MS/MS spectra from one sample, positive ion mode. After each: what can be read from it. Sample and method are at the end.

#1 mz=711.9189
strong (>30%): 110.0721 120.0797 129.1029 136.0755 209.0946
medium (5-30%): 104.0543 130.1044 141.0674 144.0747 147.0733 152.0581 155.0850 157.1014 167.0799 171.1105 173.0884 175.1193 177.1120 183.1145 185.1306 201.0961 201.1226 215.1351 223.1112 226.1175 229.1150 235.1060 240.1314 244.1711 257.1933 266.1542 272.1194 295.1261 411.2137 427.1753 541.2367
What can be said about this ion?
Small ions: 157.1014 C12H13+, 155.0850 C12H11+. Formula: undetermined. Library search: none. RT = 5.2 min

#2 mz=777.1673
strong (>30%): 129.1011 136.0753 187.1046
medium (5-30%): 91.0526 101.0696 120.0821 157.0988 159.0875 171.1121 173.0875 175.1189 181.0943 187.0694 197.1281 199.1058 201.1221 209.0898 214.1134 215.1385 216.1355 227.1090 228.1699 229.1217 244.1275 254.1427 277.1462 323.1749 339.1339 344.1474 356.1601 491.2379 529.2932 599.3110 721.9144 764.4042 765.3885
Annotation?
Small ions: 101.0696 C4H9N2O+. Formula: undetermined. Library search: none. RT = 5.2 min

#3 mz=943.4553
strong (>30%): 279.1165 318.1648
medium (5-30%): 120.0819 129.1000 136.0737 171.1113 [C8H15N2O2+] 199.1069 221.1094 235.1069 245.1277 251.1214 282.1440 300.1559 319.1670 330.1799 348.1339 348.1854 381.1642 392.1987 461.2178 462.2235 465.2318 477.2616 479.2321 480.2328 494.2454 495.2023 496.2115 580.2886 581.2894 598.3090 608.2869 609.2916 626.2959 627.2975 943.4562 [C45H67N8O12S+ (precursor)]
Annotation?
Tentative composition C45H67N8O12S+. RT = 5.2 min

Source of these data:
Species: Homo sapiens
Instrument: maXis
Preparation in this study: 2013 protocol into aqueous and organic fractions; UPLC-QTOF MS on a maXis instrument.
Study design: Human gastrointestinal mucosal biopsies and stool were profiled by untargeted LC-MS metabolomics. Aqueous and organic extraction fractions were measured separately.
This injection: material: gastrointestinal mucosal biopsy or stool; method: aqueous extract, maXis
Title: Human dataset
